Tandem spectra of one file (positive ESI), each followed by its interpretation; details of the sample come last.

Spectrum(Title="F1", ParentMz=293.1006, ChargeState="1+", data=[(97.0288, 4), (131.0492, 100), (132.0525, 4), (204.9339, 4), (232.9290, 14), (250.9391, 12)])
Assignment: No formula scored well. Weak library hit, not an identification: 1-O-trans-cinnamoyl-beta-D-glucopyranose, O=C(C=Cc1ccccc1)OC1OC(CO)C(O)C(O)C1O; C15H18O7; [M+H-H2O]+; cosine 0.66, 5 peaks. Retention 2.0 min.

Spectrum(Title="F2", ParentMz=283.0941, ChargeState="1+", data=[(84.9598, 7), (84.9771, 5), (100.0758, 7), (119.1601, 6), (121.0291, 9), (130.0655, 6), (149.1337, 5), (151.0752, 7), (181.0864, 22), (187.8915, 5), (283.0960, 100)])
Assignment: By mass alone: 130.0655 C9H8N+, 100.0758 C5H10NO+. No formula scored well. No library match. Retention 2.0 min.

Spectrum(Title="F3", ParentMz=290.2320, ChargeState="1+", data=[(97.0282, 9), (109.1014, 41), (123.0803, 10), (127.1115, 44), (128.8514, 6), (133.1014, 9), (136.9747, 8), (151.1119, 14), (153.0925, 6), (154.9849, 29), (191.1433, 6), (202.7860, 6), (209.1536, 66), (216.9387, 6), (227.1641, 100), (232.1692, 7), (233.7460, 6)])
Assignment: Best ion formula, uncertain: C15H32NO4+. Retention 2.0 min.
Assigned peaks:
  97.0282: C5H5O2+ (loss of C10H27NO2)
  109.1014: C8H13+ (loss of C7H19NO4)
  123.0803: C8H11O+ (loss of C7H21NO3)
  127.1115: C8H15O+ (loss of C7H17NO3)
  133.1014: C10H13+ (loss of C5H19NO4)
  151.1119: C10H15O+ (loss of C5H17NO3)
  191.1433: C13H19O+ (loss of C2H13NO3)
  209.1536: C13H21O2+ (loss of C2H11NO2)
  227.1641: C13H23O3+ (loss of C2H9NO)

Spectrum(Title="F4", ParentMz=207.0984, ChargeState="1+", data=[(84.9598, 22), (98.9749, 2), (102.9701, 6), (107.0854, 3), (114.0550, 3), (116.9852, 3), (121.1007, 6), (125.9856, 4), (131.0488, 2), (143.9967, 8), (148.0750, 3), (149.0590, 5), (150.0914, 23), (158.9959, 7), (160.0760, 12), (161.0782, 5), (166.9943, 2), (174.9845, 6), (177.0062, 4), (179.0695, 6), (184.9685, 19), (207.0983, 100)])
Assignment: Best ion formula, uncertain: C10H16NaO3+. Another ion of the same compound would help confirm this. Retention 2.0 min.

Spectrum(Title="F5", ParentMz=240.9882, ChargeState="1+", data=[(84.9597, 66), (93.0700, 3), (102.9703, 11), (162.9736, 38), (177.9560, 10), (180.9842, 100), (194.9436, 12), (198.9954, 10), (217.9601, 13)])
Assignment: Reads as inorganic or metal-containing ion. Retention 2.1 min.

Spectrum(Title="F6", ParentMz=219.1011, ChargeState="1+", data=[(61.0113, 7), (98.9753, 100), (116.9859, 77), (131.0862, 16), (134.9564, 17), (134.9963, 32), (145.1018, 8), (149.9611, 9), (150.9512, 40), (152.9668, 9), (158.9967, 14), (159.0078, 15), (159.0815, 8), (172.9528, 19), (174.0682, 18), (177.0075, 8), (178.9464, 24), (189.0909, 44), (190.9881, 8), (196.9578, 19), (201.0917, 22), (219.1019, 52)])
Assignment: Best ion formula, uncertain: C13H15O3+. Some main peaks are unassigned, so the spectrum may be mixed. Retention 2.1 min.

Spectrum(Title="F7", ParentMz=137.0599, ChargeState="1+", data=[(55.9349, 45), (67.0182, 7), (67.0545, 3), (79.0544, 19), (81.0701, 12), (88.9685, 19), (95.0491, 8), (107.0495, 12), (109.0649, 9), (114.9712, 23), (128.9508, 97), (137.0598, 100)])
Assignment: The ion is C8H9O2+. May be an in-source fragment. Some main peaks are unassigned, so the spectrum may be mixed. Retention 2.1 min.

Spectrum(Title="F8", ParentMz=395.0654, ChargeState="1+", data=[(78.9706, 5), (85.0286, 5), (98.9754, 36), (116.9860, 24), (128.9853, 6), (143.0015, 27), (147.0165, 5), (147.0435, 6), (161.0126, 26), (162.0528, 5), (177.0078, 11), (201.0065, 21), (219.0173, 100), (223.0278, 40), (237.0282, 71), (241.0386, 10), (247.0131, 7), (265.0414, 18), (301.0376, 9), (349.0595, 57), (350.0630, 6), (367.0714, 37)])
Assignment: Reads as metal adduct ion. Retention 2.1 min.

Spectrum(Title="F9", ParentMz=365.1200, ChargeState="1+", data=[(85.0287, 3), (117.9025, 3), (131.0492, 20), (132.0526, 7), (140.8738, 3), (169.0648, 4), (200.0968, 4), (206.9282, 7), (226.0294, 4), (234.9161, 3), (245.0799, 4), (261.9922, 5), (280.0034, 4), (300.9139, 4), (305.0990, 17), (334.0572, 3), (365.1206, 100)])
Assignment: [M+Na]+ of C16H22O8; best candidate, uncertain: CC(=O)OC(C)C(C=CC(O)C(O)C1CC=CC(=O)O1)OC(C)=O. Likely class: Carboxylic acids and derivatives. A better scan would help confirm this. Retention 2.1 min.
Ranked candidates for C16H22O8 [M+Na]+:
  CC(=O)OC(C)C(C=CC(O)C(O)C1CC=CC(=O)O1)OC(C)=O 0.55
  something else 0.45
Assigned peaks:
  85.0287: C4H5O2+
  131.0492: C9H7O+
  169.0648: C12H9O+ (loss of C4H13NaO7)
  245.0799: C14H13O4+ (loss of C2H9NaO4)
  305.0990: C14H18NaO6+ (loss of C2H4O2)
  365.1206: C16H22NaO8+ (precursor)

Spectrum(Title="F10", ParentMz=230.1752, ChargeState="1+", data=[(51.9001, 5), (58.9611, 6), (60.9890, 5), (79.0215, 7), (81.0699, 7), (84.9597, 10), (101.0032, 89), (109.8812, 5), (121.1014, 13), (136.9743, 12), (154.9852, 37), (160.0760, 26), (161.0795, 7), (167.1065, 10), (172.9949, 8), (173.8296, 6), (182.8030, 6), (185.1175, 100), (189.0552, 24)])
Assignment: Likely formula C12H20O3 ([M+NH4]+, ion C12H24NO3+). Retention 2.1 min.

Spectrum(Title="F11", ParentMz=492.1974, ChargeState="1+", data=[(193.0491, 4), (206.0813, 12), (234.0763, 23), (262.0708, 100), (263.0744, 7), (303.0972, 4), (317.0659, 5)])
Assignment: Best ion formula, uncertain: C23H30N3O9+. Retention 2.1 min.
Assigned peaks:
  206.0813: C11H12NO3+
  234.0763: C12H12NO4+
  262.0708: C13H12NO5+
  317.0659: C16H13O7+ (loss of C7H17N3O2)

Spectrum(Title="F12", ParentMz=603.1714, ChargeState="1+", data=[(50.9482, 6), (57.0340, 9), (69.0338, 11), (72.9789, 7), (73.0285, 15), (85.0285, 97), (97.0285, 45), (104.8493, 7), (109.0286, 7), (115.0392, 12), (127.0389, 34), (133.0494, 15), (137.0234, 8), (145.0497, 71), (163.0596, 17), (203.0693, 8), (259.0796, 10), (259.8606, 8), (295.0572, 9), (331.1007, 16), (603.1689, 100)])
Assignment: Likely formula C27H32O14 ([M+Na]+, ion C27H32NaO14+). Retention 2.1 min.
Assigned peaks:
  57.0340: C3H5O+
  69.0338: C4H5O+
  73.0285: C3H5O2+
  85.0285: C4H5O2+
  97.0285: C5H5O2+
  109.0286: C6H5O2+
  115.0392: C5H7O3+
  127.0389: C6H7O3+
  133.0494: C5H9O4+
  137.0234: C7H5O3+
  145.0497: C6H9O4+
  163.0596: C6H11O5+
  259.0796: C9H16NaO7+
  295.0572: C15H12NaO5+
  331.1007: C12H20NaO9+
  603.1689: C27H32NaO14+ (precursor)

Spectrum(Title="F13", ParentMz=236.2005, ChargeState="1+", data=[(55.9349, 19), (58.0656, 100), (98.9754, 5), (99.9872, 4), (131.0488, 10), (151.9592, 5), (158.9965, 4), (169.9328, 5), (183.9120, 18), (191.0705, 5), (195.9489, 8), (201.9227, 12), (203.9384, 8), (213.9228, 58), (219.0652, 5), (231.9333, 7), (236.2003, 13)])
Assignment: Best ion formula, uncertain: C15H26NO+. Some main peaks are unassigned, so the spectrum may be mixed. Retention 2.1 min.

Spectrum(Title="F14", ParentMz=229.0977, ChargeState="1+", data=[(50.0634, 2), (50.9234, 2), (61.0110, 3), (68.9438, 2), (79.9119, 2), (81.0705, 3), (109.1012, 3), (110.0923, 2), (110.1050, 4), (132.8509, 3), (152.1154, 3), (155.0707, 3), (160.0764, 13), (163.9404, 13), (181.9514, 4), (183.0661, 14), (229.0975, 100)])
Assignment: By mass alone: 109.1012 C8H13+, 81.0705 C6H9+. No formula scored well. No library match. Retention 2.2 min.

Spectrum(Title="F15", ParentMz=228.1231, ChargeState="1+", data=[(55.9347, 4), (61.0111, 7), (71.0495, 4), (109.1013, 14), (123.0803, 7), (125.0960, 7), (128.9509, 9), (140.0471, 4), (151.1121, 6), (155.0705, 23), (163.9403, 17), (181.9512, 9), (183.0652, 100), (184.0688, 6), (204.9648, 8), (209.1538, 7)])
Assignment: Likely formula C11H14O4 ([M+NH4]+, ion C11H18NO4+). Retention 2.2 min.
Assigned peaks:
  71.0495: C4H7O+ (loss of C7H11NO3)
  109.1013: C8H13+ (loss of C3H5NO4)
  123.0803: C8H11O+ (loss of C3H7NO3)
  125.0960: C8H13O+ (loss of C3H5NO3)
  151.1121: C10H15O+ (loss of CH3NO3)
  155.0705: C8H11O3+ (loss of C3H7NO)
  183.0652: C9H11O4+ (loss of C2H7N)

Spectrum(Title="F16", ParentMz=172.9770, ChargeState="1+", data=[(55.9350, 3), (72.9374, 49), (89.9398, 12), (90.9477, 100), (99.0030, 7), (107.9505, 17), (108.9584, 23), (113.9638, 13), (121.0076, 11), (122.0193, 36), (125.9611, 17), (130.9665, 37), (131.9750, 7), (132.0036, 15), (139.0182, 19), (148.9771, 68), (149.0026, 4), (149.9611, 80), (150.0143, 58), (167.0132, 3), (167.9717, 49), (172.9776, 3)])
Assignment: Reads as inorganic or metal-containing ion. Retention 2.2 min.

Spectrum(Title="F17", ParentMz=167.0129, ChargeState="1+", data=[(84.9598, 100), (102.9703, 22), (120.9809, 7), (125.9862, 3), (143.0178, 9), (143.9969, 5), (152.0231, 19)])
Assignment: Reads as inorganic or metal-containing ion. Retention 2.2 min.

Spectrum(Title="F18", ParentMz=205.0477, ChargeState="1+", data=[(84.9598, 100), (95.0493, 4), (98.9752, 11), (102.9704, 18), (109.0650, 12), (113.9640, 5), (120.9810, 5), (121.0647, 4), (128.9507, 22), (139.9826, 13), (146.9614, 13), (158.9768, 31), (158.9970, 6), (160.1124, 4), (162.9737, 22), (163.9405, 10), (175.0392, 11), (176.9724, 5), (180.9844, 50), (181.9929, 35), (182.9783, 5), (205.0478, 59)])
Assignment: Best ion formula, uncertain: C9H10NaO4+. Another ion of the same compound would help confirm this. Some main peaks are unassigned, so the spectrum may be mixed. Retention 2.2 min.

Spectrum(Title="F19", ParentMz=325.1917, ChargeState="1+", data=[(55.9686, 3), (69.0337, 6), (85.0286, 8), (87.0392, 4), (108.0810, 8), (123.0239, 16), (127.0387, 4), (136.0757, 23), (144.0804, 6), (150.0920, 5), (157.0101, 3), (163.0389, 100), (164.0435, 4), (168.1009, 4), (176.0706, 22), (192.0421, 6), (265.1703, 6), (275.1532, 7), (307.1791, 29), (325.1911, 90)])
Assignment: By mass alone: 150.0920 C9H12NO+, 144.0804 C10H10N+, 136.0757 C8H10NO+, 108.0810 C7H10N+, 85.0286 C4H5O2+, 69.0337 C4H5O+. No formula scored well. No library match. Retention 2.3 min.

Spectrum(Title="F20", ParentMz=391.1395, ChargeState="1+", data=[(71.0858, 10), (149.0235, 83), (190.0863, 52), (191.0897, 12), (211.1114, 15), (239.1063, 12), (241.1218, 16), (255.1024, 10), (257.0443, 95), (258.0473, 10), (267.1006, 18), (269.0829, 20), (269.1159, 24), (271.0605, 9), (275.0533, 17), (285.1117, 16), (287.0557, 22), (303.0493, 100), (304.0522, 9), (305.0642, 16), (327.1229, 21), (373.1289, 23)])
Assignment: Best ion formula, uncertain: C20H23O8+. The call may need more than this one scan. Retention 2.3 min.
Assigned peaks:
  71.0858: C5H11+
  149.0235: C8H5O3+
  211.1114: C15H15O+ (loss of C5H8O7)
  239.1063: C16H15O2+ (loss of C4H8O6)
  241.1218: C16H17O2+ (loss of C4H6O6)
  255.1024: C16H15O3+ (loss of C4H8O5)
  257.0443: C14H9O5+ (loss of C6H14O3)
  267.1006: C17H15O3+ (loss of C3H8O5)
  271.0605: C15H11O5+ (loss of C5H12O3)
  285.1117: C17H17O4+ (loss of C3H6O4)
  287.0557: C15H11O6+ (loss of C5H12O2)
  303.0493: C15H11O7+ (loss of C5H12O)
  305.0642: C15H13O7+ (loss of C5H10O)
  327.1229: C19H19O5+ (loss of CH2O2 + H2O)
  373.1289: C20H21O7+ (loss of H2O)

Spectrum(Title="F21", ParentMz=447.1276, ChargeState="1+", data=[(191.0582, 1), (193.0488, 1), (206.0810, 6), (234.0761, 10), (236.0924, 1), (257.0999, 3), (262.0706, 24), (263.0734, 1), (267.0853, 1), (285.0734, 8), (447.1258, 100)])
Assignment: Precursor loses C6H10O5 to 285.0734. Candidate ion formulas, none certain: C21H20N4NaO6+ 0.11. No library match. Retention 2.3 min.

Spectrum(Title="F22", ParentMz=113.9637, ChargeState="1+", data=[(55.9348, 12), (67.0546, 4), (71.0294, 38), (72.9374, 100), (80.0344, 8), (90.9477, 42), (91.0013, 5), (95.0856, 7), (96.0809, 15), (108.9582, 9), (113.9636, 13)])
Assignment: Likely iron adduct ion: FeC2H4NO+. Retention 2.3 min.

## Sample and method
MS platform: Q-Exactive plus
This injection: material: NIH standard mixture; dose: concentration level 1; method: MS1 resolution 17K, TOP8; run type: standard
Dataset: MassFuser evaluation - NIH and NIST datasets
